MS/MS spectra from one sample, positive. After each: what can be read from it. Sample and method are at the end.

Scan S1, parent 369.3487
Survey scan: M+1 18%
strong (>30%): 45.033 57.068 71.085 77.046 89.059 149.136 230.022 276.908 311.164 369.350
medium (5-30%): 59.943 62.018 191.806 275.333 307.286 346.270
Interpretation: Small ions: 89.059 C4H9O2+, 71.085 C5H11+, 45.033 C2H5O+. tR 1795 s. Collision energy 20.

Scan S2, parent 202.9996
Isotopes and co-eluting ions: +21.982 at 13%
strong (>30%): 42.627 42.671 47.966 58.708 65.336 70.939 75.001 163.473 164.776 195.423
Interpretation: Probably not a sample metabolite as such: iron adduct ion, FeC6H11O4+. A better scan would help confirm this. Estimated probability 0.75. tR 1782 s. Collision energy 20.

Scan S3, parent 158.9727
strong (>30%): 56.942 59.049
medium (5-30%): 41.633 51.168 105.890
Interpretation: Likely inorganic or metal-containing ion. A better scan would help confirm this. Estimated probability 0.78. tR 1783 s. Collision energy 20.

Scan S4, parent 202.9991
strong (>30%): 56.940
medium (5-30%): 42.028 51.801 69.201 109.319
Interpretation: Likely inorganic or metal-containing ion. A better scan would help confirm this. Estimated probability 0.78. tR 1788 s. Collision energy 20.

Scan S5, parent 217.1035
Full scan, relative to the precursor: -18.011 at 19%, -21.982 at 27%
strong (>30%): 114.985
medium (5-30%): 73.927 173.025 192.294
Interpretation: Likely inorganic or metal-containing ion. A better scan would help confirm this. Estimated probability 0.78. tR 1793 s. Collision energy 20.

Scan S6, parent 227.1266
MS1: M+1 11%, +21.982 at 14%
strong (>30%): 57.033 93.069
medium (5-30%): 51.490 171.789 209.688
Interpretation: Ion formula probably C12H19O4+. tR 1801 s. Collision energy 20.

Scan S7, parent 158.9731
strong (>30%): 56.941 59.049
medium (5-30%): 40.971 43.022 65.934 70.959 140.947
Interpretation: Likely inorganic or metal-containing ion. Estimated probability 0.80. tR 1786 s. Collision energy 20.

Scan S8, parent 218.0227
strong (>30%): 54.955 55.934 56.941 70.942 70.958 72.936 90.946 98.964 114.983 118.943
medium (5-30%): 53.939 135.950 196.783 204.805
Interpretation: Likely inorganic or metal-containing ion. Estimated probability 0.65. tR 1789 s. Collision energy 20.

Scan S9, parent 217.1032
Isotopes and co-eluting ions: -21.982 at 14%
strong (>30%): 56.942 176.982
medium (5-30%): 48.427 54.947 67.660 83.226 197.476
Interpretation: Likely inorganic or metal-containing ion. A better scan would help confirm this. Estimated probability 0.78. tR 1789 s. Collision energy 20.

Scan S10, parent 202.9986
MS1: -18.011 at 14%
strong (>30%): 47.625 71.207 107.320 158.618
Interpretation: Probably not a sample metabolite as such: iron adduct ion, FeC6H11O4+. A better scan would help confirm this. Estimated probability 0.77. tR 1782 s. Collision energy 20.

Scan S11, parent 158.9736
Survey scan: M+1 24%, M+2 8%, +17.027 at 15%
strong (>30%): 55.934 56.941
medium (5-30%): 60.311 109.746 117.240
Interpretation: Likely inorganic or metal-containing ion. A better scan would help confirm this. Estimated probability 0.78. tR 1782 s. Collision energy 20.

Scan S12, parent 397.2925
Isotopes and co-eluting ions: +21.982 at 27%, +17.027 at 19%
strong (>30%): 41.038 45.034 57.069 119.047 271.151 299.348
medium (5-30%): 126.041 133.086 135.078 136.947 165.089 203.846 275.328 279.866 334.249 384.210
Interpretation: Small ions: 133.086 C6H13O3+, 41.038 C3H5+. tR 1793 s. Collision energy 20.

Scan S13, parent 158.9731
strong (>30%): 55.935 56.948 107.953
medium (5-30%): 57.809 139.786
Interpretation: Likely inorganic or metal-containing ion. A better scan would help confirm this. Estimated probability 0.78. tR 1794 s. Collision energy 20.

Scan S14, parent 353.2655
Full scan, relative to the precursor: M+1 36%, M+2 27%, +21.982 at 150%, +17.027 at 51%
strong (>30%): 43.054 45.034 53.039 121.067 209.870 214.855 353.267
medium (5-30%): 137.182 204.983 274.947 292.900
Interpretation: Small ions: 53.039 C4H5+, 45.034 C2H5O+, 43.054 C3H7+. tR 1779 s. Collision energy 20.

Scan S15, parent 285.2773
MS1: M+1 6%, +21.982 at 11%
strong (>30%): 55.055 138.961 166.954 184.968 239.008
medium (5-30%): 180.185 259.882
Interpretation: Ion formula probably C18H37O2+. Some main peaks are unassigned, so the spectrum may be mixed. tR 1797 s. Collision energy 20.

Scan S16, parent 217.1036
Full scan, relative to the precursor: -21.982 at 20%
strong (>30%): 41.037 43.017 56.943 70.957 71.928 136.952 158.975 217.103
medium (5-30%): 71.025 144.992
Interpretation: Likely inorganic or metal-containing ion. A better scan would help confirm this. Estimated probability 0.78. tR 1798 s. Collision energy 20.

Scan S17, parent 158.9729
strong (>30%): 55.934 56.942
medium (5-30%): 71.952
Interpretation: Likely inorganic or metal-containing ion. Estimated probability 0.80. tR 1795 s. Collision energy 20.

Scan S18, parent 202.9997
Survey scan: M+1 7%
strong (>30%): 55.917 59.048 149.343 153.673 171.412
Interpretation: Likely inorganic or metal-containing ion. A better scan would help confirm this. Estimated probability 0.78. tR 1785 s. Collision energy 20.

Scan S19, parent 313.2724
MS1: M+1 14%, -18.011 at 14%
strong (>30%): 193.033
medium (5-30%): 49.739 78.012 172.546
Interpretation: Ion formula probably C19H37O3+. A better scan would help confirm this. Some main peaks are unassigned, so the spectrum may be mixed. tR 1790 s. Collision energy 20.

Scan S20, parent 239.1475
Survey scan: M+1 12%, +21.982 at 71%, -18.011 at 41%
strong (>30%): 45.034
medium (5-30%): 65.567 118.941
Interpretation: Ion C10H23O6+, likely [M+H]+ of C10H22O6; structure open. Likely class: Organooxygen compounds. A better scan would help confirm this. Estimated probability 0.90. tR 1790 s. Collision energy 20.
Peak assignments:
  45.034 C2H5O+
Chance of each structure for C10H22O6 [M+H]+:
  pentaethylene glycol, OCCOCCOCCOCCOCCO 0.26
  something else 0.74

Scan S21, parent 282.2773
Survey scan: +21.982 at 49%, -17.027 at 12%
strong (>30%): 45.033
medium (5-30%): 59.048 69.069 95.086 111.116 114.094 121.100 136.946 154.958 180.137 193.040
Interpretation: Ion formula probably C18H36NO+. A better scan would help confirm this. Estimated probability 0.70. tR 1798 s. Collision energy 20.
Peak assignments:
  45.033 C2H5O+
  59.048 C3H7O+
  69.069 C5H9+
  95.086 C7H11+
  111.116 C8H15+
  121.100 C9H13+

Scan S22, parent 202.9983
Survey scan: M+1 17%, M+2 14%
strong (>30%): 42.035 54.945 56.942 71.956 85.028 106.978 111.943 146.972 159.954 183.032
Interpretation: Likely inorganic or metal-containing ion. Estimated probability 0.65. tR 1788 s. Collision energy 20.

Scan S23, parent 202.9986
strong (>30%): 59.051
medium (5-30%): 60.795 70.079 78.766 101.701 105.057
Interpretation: Probably not a sample metabolite as such: iron adduct ion, FeC6H11O4+. A better scan would help confirm this. Estimated probability 0.77. tR 1787 s. Collision energy 20.

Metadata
Source: Homo sapiens
Acquired on: Bruker TIMS tof MS
Preparation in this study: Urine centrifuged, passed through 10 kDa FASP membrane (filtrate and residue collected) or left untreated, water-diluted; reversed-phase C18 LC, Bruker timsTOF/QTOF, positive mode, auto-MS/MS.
Material: urine
Extract: FASP residue (concentrate)
Sample metadata: chromatography: Reversed phase; Bruker Intensity Solo 1.8 C18-2 (2.1 × 100 mm 1.8 μm 90 Å)
Project: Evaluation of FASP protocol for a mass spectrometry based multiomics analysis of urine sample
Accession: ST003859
